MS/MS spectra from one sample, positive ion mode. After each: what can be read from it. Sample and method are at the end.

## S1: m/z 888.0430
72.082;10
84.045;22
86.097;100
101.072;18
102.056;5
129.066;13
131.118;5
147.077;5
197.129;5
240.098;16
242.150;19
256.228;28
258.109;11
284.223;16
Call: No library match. No formula scored well. Small ions: 131.118 C6H15N2O+, 129.066 C5H9N2O2+, 101.072 C4H9N2O+, 86.097 C5H12N+, 84.045 C4H6NO+. Possible markers: 86.097 (leucine or isoleucine immonium), 84.045 (glutamate or glutamine fragment). tR 1290 s.

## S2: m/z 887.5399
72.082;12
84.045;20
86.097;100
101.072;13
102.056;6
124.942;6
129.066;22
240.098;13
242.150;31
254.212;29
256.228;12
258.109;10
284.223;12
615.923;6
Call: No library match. No formula scored well. Small ions: 129.066 C5H9N2O2+, 102.056 C4H8NO2+, 101.072 C4H9N2O+, 86.097 C5H12N+, 84.045 C4H6NO+. Possible markers: 86.097 (leucine or isoleucine immonium), 84.045 (glutamate or glutamine fragment). tR 1291 s.

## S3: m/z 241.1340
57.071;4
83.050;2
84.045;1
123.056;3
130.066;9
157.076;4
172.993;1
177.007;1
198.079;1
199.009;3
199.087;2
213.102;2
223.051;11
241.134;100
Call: Tentative composition C15H17N2O+. tR 1304 s.
Chance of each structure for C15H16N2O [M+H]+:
- 1-(3-methylbutanoyl)-2H-quinoline-2-carbonitrile, CC(C)CC(=O)N1c2ccccc2C=CC1C#N 6%
- Labradorin 1, CC(C)Cc1ncc(-c2c[nH]c3ccccc23)o1 6%
- 2-[(2S)-butan-2-yl]-5-(1H-indol-3-yl)-1,3-oxazole, CCC(C)c1ncc(-c2c[nH]c3ccccc23)o1 3%
- other 85%
Annotated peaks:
- 241.134 C15H17N2O+ precursor
- 213.102 C13H13N2O+ loss of C2H4
- 199.087 C12H11N2O+ loss of C3H6
- 157.076 C10H9N2+ loss of C5H8O
- 130.066 C9H8N+
- 123.056 C6H7N2O+
- 84.045 C4H6NO+
- 83.050 C5H7O+
- 57.071 C4H9+

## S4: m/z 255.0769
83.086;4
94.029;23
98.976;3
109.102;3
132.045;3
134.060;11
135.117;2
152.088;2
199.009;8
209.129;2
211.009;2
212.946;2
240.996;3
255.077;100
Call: Likely formula C14H10N2O3 ([M+H]+, ion C14H11N2O3+). tR 1305 s.
Annotated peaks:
- 255.077 C14H11N2O3+ precursor
- 134.060 C8H8NO+
- 132.045 C8H6NO+
- 94.029 C5H4NO+

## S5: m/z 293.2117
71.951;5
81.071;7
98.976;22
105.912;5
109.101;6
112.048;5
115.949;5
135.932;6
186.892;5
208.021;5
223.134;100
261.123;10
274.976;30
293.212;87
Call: Tentative composition C18H29O3+. tR 1308 s.
Annotated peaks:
- 293.212 C18H29O3+ precursor
- 223.134 C13H19O3+ loss of C5H10
- 109.101 C8H13+
- 81.071 C6H9+

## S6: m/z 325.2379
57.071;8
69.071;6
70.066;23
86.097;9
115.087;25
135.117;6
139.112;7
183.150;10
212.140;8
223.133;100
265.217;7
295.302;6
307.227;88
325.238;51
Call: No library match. No formula scored well. Precursor loses H2O to 307.227. Small ions: 139.112 C9H15O+, 135.117 C10H15+, 115.087 C5H11N2O+, 86.097 C5H12N+. tR 1308 s.

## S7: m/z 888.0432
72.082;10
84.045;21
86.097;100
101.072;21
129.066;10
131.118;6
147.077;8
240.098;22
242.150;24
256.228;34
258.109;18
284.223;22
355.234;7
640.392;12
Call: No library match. No formula scored well. Small ions: 147.077 C5H11N2O3+, 131.118 C6H15N2O+, 129.066 C5H9N2O2+, 101.072 C4H9N2O+, 86.097 C5H12N+, 84.045 C4H6NO+. Possible markers: 86.097 (leucine or isoleucine immonium), 84.045 (glutamate or glutamine fragment). tR 1315 s.

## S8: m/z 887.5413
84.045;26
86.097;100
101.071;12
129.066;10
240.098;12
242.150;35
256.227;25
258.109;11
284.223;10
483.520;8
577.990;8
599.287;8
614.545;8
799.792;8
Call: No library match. No formula scored well. Small ions: 129.066 C5H9N2O2+, 101.071 C4H9N2O+, 86.097 C5H12N+, 84.045 C4H6NO+. Possible markers: 86.097 (leucine or isoleucine immonium), 84.045 (glutamate or glutamine fragment). tR 1315 s.

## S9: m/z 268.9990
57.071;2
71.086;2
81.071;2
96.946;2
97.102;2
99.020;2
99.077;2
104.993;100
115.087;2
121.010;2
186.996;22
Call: Likely salt cluster ion: C6H9O6Na4+. tR 1321 s.

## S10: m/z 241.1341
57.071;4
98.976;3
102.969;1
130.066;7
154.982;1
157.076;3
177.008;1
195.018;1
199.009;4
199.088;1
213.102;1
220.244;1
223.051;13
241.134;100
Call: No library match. No formula scored well. Precursor loses C2H4 to 213.102. Small ions: 157.076 C10H9N2+, 130.066 C9H8N+. Possible markers: 130.066 (indole methylene). tR 1345 s.

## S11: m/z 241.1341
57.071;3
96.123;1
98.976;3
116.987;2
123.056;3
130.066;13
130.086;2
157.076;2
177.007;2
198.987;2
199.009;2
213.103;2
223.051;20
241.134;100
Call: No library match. No formula scored well. Small ions: 130.066 C9H8N+, 123.056 C6H7N2O+. Possible markers: 130.066 (indole methylene). tR 1365 s.

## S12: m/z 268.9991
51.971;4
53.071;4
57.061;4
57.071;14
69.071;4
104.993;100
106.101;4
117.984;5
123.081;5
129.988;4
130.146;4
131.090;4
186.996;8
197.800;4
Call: Likely salt cluster ion: C6H9O6Na4+. tR 1380 s.

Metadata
Organism: Pseudomonas plecoglossicida
Mass spectrometer: Q Exactive
Preparation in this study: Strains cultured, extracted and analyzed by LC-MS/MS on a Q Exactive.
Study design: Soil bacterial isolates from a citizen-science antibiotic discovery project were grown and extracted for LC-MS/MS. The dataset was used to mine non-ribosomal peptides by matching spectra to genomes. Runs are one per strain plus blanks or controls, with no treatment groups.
Sample: strain: YNA158
Title: Tiny Earth JGI strains Batch 1
MassIVE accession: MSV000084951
